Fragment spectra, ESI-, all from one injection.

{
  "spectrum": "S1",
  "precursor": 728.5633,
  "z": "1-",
  "ions": {"60.940": 0.04, "60.943": 0.05, "78.958": 0.07, "253.219": [0.07, "C16H29O2-"], "267.235": 0.05, "281.249": [1.00, "C18H33O2-"], "281.284": 0.05, "295.267": 0.03, "309.282": [0.05, "C20H37O2-"], "464.315": 0.03, "702.426": 0.06}
}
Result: Ion formula probably C41H79NO7P-. Class: Glycerophospholipids. Elutes at 12.1 min.

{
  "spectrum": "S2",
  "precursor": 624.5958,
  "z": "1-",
  "ions": {"60.941": 0.39, "66.094": 0.16, "161.830": 0.16, "225.223": [0.20, "C15H29O-"], "267.234": [0.92, "C17H31O2-"], "324.328": [0.29, "C21H42NO-"], "325.313": [0.65, "C21H41O2-"], "350.344": [0.24, "C23H44NO-"], "366.337": 0.61, "368.355": [1.00, "C23H46NO2-"], "380.354": [0.65, "C24H46NO2-"], "414.986": 0.17, "624.598": [0.47, "precursor"]}
}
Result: Probably Cer 39:0;O3, C39H79NO4, as [M-H]-. Elutes at 12.2 min.

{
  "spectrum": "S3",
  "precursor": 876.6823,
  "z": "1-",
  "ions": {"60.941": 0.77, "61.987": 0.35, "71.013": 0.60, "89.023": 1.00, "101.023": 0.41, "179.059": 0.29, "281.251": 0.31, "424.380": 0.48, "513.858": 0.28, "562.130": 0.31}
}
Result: Ion formula probably C48H94NO12-. A better scan would help confirm this. Elutes at 12.2 min.

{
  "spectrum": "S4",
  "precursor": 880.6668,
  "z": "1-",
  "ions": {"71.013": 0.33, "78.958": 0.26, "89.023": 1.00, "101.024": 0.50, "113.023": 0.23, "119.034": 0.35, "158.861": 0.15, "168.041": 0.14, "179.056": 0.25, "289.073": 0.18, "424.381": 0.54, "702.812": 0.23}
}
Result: Ion formula probably C48H95ClNO10-. Another ion of the same compound would help confirm this. Elutes at 12.3 min.

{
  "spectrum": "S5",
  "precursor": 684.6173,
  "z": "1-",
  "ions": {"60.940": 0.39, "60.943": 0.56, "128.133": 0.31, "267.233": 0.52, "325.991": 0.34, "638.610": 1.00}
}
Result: Ion formula probably C41H82NO6-. Much of the strong signal is not assigned to this ion. Elutes at 12.5 min.

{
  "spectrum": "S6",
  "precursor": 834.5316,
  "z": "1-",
  "ions": {"60.941": 0.15, "78.958": 0.45, "96.969": [0.06, "H2O4P-"], "115.959": 0.05, "152.995": 0.48, "168.043": [0.11, "C4H11NO4P-"], "240.777": 0.05, "265.261": 0.06, "276.126": 0.07, "283.265": [1.00, "C18H35O2-"], "310.788": 0.06, "412.222": 0.06, "419.257": [0.18, "C21H40O6P-"], "437.266": 0.09, "604.673": 0.06, "702.172": 0.06}
}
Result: C46H77NO10P-; most likely C46H78NO10P as [M-H]-. No structure assigned. Class: Glycerophospholipids. A better scan would help confirm this. Elutes at 12.5 min.

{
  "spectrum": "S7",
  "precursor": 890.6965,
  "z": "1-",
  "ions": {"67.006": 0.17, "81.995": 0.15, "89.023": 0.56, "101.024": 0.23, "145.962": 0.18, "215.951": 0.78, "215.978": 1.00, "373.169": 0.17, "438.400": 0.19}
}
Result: Ion formula probably C49H96NO12-. Elutes at 12.5 min.

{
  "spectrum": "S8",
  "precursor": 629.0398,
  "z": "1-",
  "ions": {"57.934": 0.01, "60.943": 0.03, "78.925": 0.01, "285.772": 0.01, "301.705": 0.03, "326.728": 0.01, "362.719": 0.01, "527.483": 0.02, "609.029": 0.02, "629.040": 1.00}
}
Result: Likely inorganic or metal-containing ion. Elutes at 12.5 min.

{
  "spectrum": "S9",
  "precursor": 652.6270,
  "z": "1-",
  "ions": {"60.940": 0.15, "60.944": 0.17, "69.066": 0.07, "84.979": 0.07, "93.916": 0.06, "239.240": [0.12, "C16H31O-"], "269.250": [0.32, "C17H33O2-"], "281.249": [1.00, "C18H33O2-"], "301.704": 0.21, "305.283": 0.09, "321.321": 0.14, "330.068": 0.08, "338.344": [0.50, "C22H44NO-"], "339.327": [0.66, "C22H43O2-"], "352.360": [0.15, "C23H46NO-"], "364.362": 0.25, "380.353": 0.53, "382.370": [0.97, "C24H48NO2-"], "394.370": [0.83, "C25H48NO2-"], "579.461": 0.10, "616.608": [0.12, "C41H78NO2- (loss of 2 H2O)"], "652.629": [0.56, "precursor"]}
}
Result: Probably Cer 41:0;O3, C41H83NO4, as [M-H]-. Another ion of the same compound would help confirm this. Elutes at 12.5 min.

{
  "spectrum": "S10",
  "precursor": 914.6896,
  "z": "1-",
  "ions": {"78.958": 0.07, "279.234": [1.00, "C18H31O2-"], "281.250": [0.27, "C18H33O2-"], "365.343": [0.14, "C24H45O2-"], "367.359": [0.38, "C24H47O2-"], "849.242": 0.08}
}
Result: C51H97NO10P-; most likely C50H96NO8P as [M+HCOO]-. No structure assigned. Class: Glycerophospholipids. A better scan would help confirm this. Elutes at 12.7 min.

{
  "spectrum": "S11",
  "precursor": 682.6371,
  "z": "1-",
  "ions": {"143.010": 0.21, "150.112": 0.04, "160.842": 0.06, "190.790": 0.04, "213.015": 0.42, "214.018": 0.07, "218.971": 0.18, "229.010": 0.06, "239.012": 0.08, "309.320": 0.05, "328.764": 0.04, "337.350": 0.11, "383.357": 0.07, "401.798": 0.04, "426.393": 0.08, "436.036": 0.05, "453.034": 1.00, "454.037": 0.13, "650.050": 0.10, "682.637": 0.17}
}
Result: Ion formula C42H84NO5-; adduct and structure open. A better scan would help confirm this. Much of the strong signal is not assigned to this ion. The spectrum may be mixed. Elutes at 12.9 min.

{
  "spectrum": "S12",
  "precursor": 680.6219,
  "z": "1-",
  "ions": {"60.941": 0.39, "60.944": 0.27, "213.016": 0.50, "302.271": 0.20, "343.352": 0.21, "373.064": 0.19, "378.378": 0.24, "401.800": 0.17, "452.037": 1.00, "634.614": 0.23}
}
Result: Ion formula probably C42H82NO5-. Much of the strong signal is not assigned to this ion. Elutes at 12.9 min.

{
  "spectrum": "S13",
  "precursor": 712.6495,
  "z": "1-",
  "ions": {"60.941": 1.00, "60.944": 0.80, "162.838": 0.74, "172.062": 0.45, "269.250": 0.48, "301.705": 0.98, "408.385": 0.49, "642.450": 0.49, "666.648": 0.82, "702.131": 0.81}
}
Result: Ion formula probably C43H86NO6-. A better scan would help confirm this. Much of the strong signal is not assigned to this ion. Elutes at 13.0 min.

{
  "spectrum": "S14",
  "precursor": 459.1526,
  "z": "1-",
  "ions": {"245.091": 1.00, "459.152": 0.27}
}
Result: Formula candidates: C21H23N4O8- 0.52. Top candidate: [M-H]- of C21H24N4O8. Elutes at 13.1 min.

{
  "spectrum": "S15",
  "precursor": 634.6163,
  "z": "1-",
  "ions": {"60.944": 0.33, "237.223": [0.27, "C16H29O-"], "256.844": 0.10, "263.239": [0.14, "C18H31O-"], "335.334": [0.32, "C23H43O-"], "352.359": [0.11, "C23H46NO-"], "364.237": 0.10, "378.375": [1.00, "C25H48NO-"], "394.367": 0.13, "634.619": [0.63, "precursor"]}
}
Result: C41H80NO3-; most likely C41H81NO3 as [M-H]-. No structure assigned. Class: Sphingolipids. Elutes at 13.1 min.

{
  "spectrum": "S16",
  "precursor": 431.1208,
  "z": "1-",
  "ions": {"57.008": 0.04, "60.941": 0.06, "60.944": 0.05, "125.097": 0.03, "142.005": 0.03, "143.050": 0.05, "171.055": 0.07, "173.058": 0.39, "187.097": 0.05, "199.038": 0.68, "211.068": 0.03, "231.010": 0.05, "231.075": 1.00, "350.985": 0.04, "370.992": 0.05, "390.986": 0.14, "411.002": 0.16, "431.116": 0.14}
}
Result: Formula candidates: C19H19N4O8- 0.14. Elutes at 13.2 min.

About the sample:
Source: Danio rerio
Instrument: Thermo Q Exactive HF-X Orbitrap
Genotype: wild type
Time: 4 weeks
Material: muscle
Method: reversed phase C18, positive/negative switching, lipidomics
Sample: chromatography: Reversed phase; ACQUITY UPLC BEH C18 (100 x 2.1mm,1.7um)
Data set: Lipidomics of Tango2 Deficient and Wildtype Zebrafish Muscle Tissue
